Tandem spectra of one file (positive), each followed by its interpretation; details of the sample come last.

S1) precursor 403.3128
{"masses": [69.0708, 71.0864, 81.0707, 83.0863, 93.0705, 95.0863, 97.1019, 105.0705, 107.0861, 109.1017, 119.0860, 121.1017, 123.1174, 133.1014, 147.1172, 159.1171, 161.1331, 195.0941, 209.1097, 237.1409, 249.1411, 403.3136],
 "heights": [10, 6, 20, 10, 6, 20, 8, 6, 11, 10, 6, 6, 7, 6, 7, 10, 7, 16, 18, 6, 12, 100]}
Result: Low-mass fragments fit 161.1331 C12H17+, 159.1171 C12H15+, 147.1172 C11H15+, 133.1014 C10H13+, 123.1174 C9H15+, 121.1017 C9H13+, 119.0860 C9H11+, 109.1017 C8H13+, 107.0861 C8H11+, 105.0705 C8H9+, 97.1019 C7H13+, 95.0863 C7H11+, 93.0705 C7H9+, 83.0863 C6H11+, 81.0707 C6H9+, 71.0864 C5H11+, 69.0708 C5H9+. Formula candidates: C28H39N2+, score 0.09. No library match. Retention 1028 s.

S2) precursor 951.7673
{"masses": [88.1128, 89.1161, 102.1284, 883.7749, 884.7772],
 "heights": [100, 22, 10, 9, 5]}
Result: Low-mass fragments fit 102.1284 C6H16N+, 88.1128 C5H14N+. No formula scored well. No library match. Retention 1030 s.

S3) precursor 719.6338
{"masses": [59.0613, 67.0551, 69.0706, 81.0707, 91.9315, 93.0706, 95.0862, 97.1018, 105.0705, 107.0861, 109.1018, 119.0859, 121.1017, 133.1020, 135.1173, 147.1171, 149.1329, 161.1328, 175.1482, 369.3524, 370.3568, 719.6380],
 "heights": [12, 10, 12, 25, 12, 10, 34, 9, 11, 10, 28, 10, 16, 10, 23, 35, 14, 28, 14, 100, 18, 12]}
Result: [M+H]+ of C49H82O3; a weak lead is CCCCCc1oc(CCCCCCCCCCC(=O)OC2CCC3(C)C(=CCC4C3CCC3(C)C(C(C)CCCC(C)C)CCC43)C2)c(C)c1C or something close to it. Likely class: Steroids and steroid derivatives. Confidence 0.52. Retention 1030 s.
Fragment ions: 719.6380 precursor | 369.3524 C27H45+ | 175.1482 C13H19+ | 161.1328 C12H17+ | 149.1329 C11H17+ | 147.1171 C11H15+ | 135.1173 C10H15+ | 133.1020 C10H13+ | 121.1017 C9H13+ | 119.0859 C9H11+ | 109.1018 C8H13+ | 107.0861 C8H11+ | 105.0705 C8H9+ | 97.1018 C7H13+ | 95.0862 C7H11+ | 93.0706 C7H9+ | 81.0707 C6H9+ | 69.0706 C5H9+ | 67.0551 C5H7+
Ranked candidates for C49H82O3 [M+H]+: CCCCCc1oc(CCCCCCCCCCC(=O)OC2CCC3(C)C(=CCC4C3CCC3(C)C(C(C)CCCC(C)C)CCC43)C2)c(C)c1C, p=0.22 | CCCc1oc(CCCCCCCCCCCCC(=O)OC2CCC3(C)C(=CCC4C3CCC3(C)C(C(C)CCCC(C)C)CCC43)C2)c(C)c1C, p=0.11 | something else, p=0.67

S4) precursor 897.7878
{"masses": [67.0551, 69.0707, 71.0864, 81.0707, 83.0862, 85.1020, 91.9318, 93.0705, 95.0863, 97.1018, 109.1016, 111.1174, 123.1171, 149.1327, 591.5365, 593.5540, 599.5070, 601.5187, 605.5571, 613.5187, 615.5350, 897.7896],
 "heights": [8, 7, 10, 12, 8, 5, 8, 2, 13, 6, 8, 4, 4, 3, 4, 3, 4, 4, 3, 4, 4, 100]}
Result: Tentative composition C56H106NaO6+. Confidence 0.57. Retention 1033 s.
Fragment ions: 897.7896 precursor | 613.5187 C38H70NaO4+ | 605.5571 C39H73O4+ | 599.5070 C37H68NaO4+ | 149.1327 C11H17+ | 123.1171 C9H15+ | 111.1174 C8H15+ | 109.1016 C8H13+ | 97.1018 C7H13+ | 95.0863 C7H11+ | 93.0705 C7H9+ | 85.1020 C6H13+ | 83.0862 C6H11+ | 81.0707 C6H9+ | 71.0864 C5H11+ | 69.0707 C5H9+ | 67.0551 C5H7+

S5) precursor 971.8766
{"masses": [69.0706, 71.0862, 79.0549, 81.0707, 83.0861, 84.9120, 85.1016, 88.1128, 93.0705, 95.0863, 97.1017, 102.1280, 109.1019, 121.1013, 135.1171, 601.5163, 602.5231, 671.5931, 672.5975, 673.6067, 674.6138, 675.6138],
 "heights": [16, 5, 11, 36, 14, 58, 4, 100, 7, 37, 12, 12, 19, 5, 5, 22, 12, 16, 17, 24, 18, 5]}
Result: The ion is C62H116NO6+. Likely class: Glycerolipids. What was isolated is the M+1 isotope of that ion. Confidence 0.95. Retention 1033 s.

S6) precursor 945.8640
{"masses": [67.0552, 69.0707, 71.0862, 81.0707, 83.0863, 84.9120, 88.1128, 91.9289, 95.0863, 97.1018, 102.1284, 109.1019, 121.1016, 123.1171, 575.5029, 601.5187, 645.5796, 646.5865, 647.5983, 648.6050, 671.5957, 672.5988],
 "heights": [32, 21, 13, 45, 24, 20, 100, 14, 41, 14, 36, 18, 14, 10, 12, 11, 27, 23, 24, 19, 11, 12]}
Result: The ion is C60H114NO6+. Likely class: Glycerolipids. What was isolated is the M+1 isotope of that ion. Confidence 0.95. Retention 1034 s.

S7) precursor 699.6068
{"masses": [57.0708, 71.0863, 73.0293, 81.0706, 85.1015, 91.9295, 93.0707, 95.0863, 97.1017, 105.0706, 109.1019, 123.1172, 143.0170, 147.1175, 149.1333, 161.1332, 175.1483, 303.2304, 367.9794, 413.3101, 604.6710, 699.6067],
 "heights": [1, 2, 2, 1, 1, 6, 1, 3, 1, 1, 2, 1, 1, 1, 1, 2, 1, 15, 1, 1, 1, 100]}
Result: [M+Na]+ of C47H80O2; a weak lead is SE 29:1/18:2, CCCCCC=CCC=CCCCCCCCC(=O)OC1CCC2(C)C(=CCC3C2CCC2(C)C(C(C)CCC(CC)C(C)C)CCC32)C1 or something close to it. Likely class: Steroids and steroid derivatives. Confidence 0.67. Retention 1034 s.
Fragment ions: 699.6067 precursor | 303.2304 C18H32NaO2+ | 175.1483 C13H19+ | 161.1332 C12H17+ | 149.1333 C11H17+ | 147.1175 C11H15+ | 123.1172 C9H15+ | 109.1019 C8H13+ | 105.0706 C8H9+ | 97.1017 C7H13+ | 95.0863 C7H11+ | 93.0707 C7H9+ | 85.1015 C6H13+ | 81.0706 C6H9+ | 73.0293 C3H5O2+ | 71.0863 C5H11+ | 57.0708 C4H9+
Ranked candidates for C47H80O2 [M+Na]+: SE 29:1/18:2, CCCCCC=CCC=CCCCCCCCC(=O)OC1CCC2(C)C(=CCC3C2CCC2(C)C(C(C)CCC(CC)C(C)C)CCC32)C1, p=0.67 | something else, p=0.33

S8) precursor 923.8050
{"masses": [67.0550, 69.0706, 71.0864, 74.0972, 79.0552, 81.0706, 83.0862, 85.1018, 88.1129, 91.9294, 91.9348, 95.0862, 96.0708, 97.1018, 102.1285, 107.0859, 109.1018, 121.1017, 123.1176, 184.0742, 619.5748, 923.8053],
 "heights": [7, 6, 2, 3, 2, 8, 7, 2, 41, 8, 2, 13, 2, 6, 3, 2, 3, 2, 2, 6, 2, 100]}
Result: Tentative composition C58H108NaO6+. Likely class: Glycerolipids. A better scan would help confirm this. Confidence 0.89. Retention 1034 s.
Fragment ions: 923.8053 precursor | 184.0742 C9H12O4+• | 123.1176 C9H15+ | 121.1017 C9H13+ | 109.1018 C8H13+ | 97.1018 C7H13+ | 95.0862 C7H11+ | 85.1018 C6H13+ | 83.0862 C6H11+ | 81.0706 C6H9+ | 71.0864 C5H11+ | 69.0706 C5H9+ | 67.0550 C5H7+

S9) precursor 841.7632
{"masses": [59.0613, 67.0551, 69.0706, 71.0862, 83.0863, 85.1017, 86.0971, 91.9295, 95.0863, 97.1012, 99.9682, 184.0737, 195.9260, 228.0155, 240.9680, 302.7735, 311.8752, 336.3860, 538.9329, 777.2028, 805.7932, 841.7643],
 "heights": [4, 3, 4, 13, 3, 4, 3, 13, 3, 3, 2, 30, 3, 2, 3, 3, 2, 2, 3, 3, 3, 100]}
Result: Low-mass fragments fit 97.1012 C7H13+, 95.0863 C7H11+, 86.0971 C5H12N+, 85.1017 C6H13+, 83.0863 C6H11+, 71.0862 C5H11+, 69.0706 C5H9+, 67.0551 C5H7+, 59.0613 C2H7N2+. No formula scored well. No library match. Retention 1036 s.

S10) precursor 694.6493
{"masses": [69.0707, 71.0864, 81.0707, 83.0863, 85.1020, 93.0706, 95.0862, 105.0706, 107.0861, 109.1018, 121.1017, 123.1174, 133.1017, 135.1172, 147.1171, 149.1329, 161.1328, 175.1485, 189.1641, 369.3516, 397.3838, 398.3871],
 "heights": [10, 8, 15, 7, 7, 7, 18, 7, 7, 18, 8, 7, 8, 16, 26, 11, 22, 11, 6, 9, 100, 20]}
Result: [M+NH4]+ of C47H80O2; a weak lead is SE 29:1/18:2, CCCCCC=CCC=CCCCCCCCC(=O)OC1CCC2(C)C(=CCC3C2CCC2(C)C(C(C)CCC(CC)C(C)C)CCC32)C1 or something close to it. Likely class: Steroids and steroid derivatives. Confidence 0.50. Retention 1036 s.
Fragment ions: 397.3838 C29H49+ | 369.3516 C27H45+ | 189.1641 C14H21+ | 175.1485 C13H19+ | 161.1328 C12H17+ | 149.1329 C11H17+ | 147.1171 C11H15+ | 135.1172 C10H15+ | 133.1017 C10H13+ | 123.1174 C9H15+ | 121.1017 C9H13+ | 109.1018 C8H13+ | 107.0861 C8H11+ | 105.0706 C8H9+ | 95.0862 C7H11+ | 93.0706 C7H9+ | 85.1020 C6H13+ | 83.0863 C6H11+ | 81.0707 C6H9+ | 71.0864 C5H11+ | 69.0707 C5H9+
Ranked candidates for C47H80O2 [M+NH4]+: SE 29:1/18:2, CCCCCC=CCC=CCCCCCCCC(=O)OC1CCC2(C)C(=CCC3C2CCC2(C)C(C(C)CCC(CC)C(C)C)CCC32)C1, p=0.50 | CCCCCC1CC1CC1CC1CCCCCCCC(=O)OC1CCC2(C)C(=CCC3C2CCC2(C)C(C(C)CCCC(C)C)CCC32)C1, p=0.07 | CCCCCCCCCC=CC=CCCCCCC(=O)OC1CCC2(C)C(=CCC3C2CCC2(C)C(C(C)CCC(C)C(C)C)CCC32)C1, p=0.05 | something else, p=0.38

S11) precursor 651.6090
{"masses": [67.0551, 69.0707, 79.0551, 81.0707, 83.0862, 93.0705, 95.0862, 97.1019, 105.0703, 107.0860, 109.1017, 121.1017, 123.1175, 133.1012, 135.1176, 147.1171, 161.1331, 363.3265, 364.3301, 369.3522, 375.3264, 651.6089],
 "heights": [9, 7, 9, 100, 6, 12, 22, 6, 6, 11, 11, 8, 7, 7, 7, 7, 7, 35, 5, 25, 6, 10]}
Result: A weak lead: CE 18:1, C45H78O2, [M+H]+. Confidence 0.59. Retention 1037 s.
Fragment ions: 651.6089 precursor | 375.3264 C25H43O2+ | 369.3522 C27H45+ | 363.3265 C24H43O2+ | 161.1331 C12H17+ | 147.1171 C11H15+ | 135.1176 C10H15+ | 133.1012 C10H13+ | 123.1175 C9H15+ | 121.1017 C9H13+ | 109.1017 C8H13+ | 107.0860 C8H11+ | 105.0703 C8H9+ | 97.1019 C7H13+ | 95.0862 C7H11+ | 93.0705 C7H9+ | 83.0862 C6H11+ | 81.0707 C6H9+ | 79.0551 C6H7+ | 69.0707 C5H9+ | 67.0551 C5H7+

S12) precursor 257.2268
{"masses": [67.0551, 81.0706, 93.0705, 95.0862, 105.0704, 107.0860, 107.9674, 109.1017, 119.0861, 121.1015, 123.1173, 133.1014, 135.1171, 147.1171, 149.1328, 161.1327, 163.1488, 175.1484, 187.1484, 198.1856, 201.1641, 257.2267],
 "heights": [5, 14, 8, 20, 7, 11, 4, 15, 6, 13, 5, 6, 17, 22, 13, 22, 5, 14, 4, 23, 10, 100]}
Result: The ion is C19H29+. Likely class: Steroids and steroid derivatives. Confidence 1.00. Retention 1038 s.
Fragment ions: 257.2267 precursor | 201.1641 C15H21+ (C4H8 lost) | 187.1484 C14H19+ (C5H10 lost) | 175.1484 C13H19+ (C6H10 lost) | 163.1488 C12H19+ (C7H10 lost) | 161.1327 C12H17+ (C7H12 lost) | 149.1328 C11H17+ | 147.1171 C11H15+ | 135.1171 C10H15+ | 133.1014 C10H13+ | 123.1173 C9H15+ | 121.1015 C9H13+ | 119.0861 C9H11+ | 109.1017 C8H13+ | 107.0860 C8H11+ | 105.0704 C8H9+ | 95.0862 C7H11+ | 93.0705 C7H9+ | 81.0706 C6H9+ | 67.0551 C5H7+
Ranked candidates: Androstane-3,17-diol, CC12CCC3C(CCC4CC(O)CCC43C)C1CCC2O as [M+H-2H2O]+, p=0.17 | CC12CCCC1C1CC=C3CC(O)CCC3(C)C1CC2 as [M+H-H2O]+, p=0.09 | CC12CCCC=C1CCC1C2CCC2(C)C(O)CCC12 as [M+H-H2O]+, p=0.09 | something else, p=0.65

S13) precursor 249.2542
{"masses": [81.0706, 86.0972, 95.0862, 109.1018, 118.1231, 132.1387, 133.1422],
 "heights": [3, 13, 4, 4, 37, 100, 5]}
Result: Low-mass fragments fit 132.1387 C7H18NO+, 118.1231 C6H16NO+. No formula scored well. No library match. Retention 1039 s.

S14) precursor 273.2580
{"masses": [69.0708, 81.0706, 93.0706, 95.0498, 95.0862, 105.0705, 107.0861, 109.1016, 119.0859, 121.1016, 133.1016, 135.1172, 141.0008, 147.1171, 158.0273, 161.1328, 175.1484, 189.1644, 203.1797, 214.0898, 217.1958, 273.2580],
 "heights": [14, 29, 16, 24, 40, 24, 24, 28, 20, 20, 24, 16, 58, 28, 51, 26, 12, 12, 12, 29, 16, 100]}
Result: Tentative composition C20H33+. Confidence 0.74. Retention 1039 s.
Fragment ions: 273.2580 precursor | 217.1958 C16H25+ (C4H8 lost) | 203.1797 C15H23+ (C5H10 lost) | 189.1644 C14H21+ (C6H12 lost) | 175.1484 C13H19+ (C7H14 lost) | 161.1328 C12H17+ | 147.1171 C11H15+ | 135.1172 C10H15+ | 133.1016 C10H13+ | 121.1016 C9H13+ | 119.0859 C9H11+ | 109.1016 C8H13+ | 107.0861 C8H11+ | 105.0705 C8H9+ | 95.0862 C7H11+ | 93.0706 C7H9+ | 81.0706 C6H9+ | 69.0708 C5H9+

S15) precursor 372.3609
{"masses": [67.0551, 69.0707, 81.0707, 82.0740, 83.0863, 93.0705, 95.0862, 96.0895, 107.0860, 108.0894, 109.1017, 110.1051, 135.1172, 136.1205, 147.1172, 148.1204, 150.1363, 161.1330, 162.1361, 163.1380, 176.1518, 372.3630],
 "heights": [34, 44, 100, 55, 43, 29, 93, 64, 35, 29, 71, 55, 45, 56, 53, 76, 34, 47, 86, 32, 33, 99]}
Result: Low-mass fragments fit 161.1330 C12H17+, 147.1172 C11H15+, 135.1172 C10H15+, 109.1017 C8H13+, 107.0860 C8H11+, 95.0862 C7H11+, 93.0705 C7H9+, 83.0863 C6H11+, 81.0707 C6H9+, 69.0707 C5H9+, 67.0551 C5H7+. No formula scored well. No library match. Retention 1039 s.

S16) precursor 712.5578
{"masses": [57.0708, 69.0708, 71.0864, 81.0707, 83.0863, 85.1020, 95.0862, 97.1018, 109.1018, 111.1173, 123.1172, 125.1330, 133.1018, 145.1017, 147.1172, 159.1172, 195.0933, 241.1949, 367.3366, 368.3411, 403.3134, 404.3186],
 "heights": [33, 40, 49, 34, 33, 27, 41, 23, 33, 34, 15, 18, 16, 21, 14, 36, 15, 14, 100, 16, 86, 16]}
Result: Low-mass fragments fit 159.1172 C12H15+, 147.1172 C11H15+, 145.1017 C11H13+, 133.1018 C10H13+, 125.1330 C9H17+, 123.1172 C9H15+, 111.1173 C8H15+, 109.1018 C8H13+, 97.1018 C7H13+, 95.0862 C7H11+, 85.1020 C6H13+, 83.0863 C6H11+, 81.0707 C6H9+, 71.0864 C5H11+, 69.0708 C5H9+, 57.0708 C4H9+. No formula scored well. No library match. Retention 1040 s.

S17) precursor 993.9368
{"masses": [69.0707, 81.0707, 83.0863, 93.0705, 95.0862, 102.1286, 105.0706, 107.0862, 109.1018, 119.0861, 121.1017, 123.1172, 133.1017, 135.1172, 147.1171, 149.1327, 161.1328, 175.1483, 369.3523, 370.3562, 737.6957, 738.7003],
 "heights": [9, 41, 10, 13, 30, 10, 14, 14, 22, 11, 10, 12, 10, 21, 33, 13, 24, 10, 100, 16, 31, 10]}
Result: Low-mass fragments fit 161.1328 C12H17+, 149.1327 C11H17+, 147.1171 C11H15+, 135.1172 C10H15+, 133.1017 C10H13+, 123.1172 C9H15+, 121.1017 C9H13+, 119.0861 C9H11+, 109.1018 C8H13+, 107.0862 C8H11+, 105.0706 C8H9+, 102.1286 C6H16N+, 95.0862 C7H11+, 93.0705 C7H9+, 83.0863 C6H11+, 81.0707 C6H9+, 69.0707 C5H9+. No formula scored well. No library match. Retention 1041 s.

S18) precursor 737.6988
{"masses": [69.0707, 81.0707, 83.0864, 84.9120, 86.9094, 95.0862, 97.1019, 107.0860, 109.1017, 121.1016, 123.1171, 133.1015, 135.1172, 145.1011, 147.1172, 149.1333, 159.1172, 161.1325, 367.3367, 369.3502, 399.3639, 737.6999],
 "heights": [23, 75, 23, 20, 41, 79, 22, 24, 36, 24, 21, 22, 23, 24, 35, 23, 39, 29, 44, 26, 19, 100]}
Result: Low-mass fragments fit 159.1172 C12H15+, 149.1333 C11H17+, 147.1172 C11H15+, 135.1172 C10H15+, 133.1015 C10H13+, 123.1171 C9H15+, 121.1016 C9H13+, 109.1017 C8H13+, 107.0860 C8H11+, 97.1019 C7H13+, 95.0862 C7H11+, 83.0864 C6H11+, 81.0707 C6H9+, 69.0707 C5H9+. Formula candidates: C47H93O5+, score 0.47. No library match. Retention 1041 s.

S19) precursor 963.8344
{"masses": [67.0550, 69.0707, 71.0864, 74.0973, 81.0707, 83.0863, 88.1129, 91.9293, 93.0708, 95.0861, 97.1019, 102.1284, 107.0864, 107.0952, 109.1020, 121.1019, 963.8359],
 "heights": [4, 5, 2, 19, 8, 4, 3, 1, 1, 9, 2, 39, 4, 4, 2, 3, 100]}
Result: Tentative composition C61H112NaO6+. Retention 1041 s.

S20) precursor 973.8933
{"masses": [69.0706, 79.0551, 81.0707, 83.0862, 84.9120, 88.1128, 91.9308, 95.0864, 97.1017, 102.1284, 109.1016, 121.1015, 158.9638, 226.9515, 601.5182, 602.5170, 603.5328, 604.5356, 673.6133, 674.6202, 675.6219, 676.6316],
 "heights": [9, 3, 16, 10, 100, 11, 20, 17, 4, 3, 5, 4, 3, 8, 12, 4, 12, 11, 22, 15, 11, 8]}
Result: Tentative composition C62H118NO6+. What was isolated is the M+1 isotope of that ion. Retention 1042 s.

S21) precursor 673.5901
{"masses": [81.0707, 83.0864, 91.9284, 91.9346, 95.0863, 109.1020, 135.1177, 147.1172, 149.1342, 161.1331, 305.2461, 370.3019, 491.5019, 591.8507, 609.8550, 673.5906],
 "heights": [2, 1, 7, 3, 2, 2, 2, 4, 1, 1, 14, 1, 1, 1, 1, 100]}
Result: Ion C45H78NaO2+, likely [M+Na]+ of C45H78O2; structure open. Likely class: Steroids and steroid derivatives. Confidence 0.93. Retention 1043 s.
Fragment ions: 673.5906 precursor | 305.2461 C18H34NaO2+ | 161.1331 C12H17+ | 149.1342 C11H17+ | 147.1172 C11H15+ | 135.1177 C10H15+ | 109.1020 C8H13+ | 95.0863 C7H11+ | 83.0864 C6H11+ | 81.0707 C6H9+

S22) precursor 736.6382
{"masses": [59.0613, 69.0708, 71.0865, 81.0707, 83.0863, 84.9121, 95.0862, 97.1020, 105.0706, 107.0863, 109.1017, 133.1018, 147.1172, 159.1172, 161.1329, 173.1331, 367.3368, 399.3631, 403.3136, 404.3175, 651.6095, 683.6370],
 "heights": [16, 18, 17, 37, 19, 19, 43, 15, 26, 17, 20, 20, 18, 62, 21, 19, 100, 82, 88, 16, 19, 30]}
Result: Low-mass fragments fit 173.1331 C13H17+, 161.1329 C12H17+, 159.1172 C12H15+, 147.1172 C11H15+, 133.1018 C10H13+, 109.1017 C8H13+, 107.0863 C8H11+, 105.0706 C8H9+, 97.1020 C7H13+, 95.0862 C7H11+, 83.0863 C6H11+, 81.0707 C6H9+, 71.0865 C5H11+, 69.0708 C5H9+, 59.0613 C2H7N2+. Formula candidates: C45H87NO4P+, score 0.10. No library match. Retention 1043 s.

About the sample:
Source: Homo sapiens
MS platform: Q-Exactive
Preparation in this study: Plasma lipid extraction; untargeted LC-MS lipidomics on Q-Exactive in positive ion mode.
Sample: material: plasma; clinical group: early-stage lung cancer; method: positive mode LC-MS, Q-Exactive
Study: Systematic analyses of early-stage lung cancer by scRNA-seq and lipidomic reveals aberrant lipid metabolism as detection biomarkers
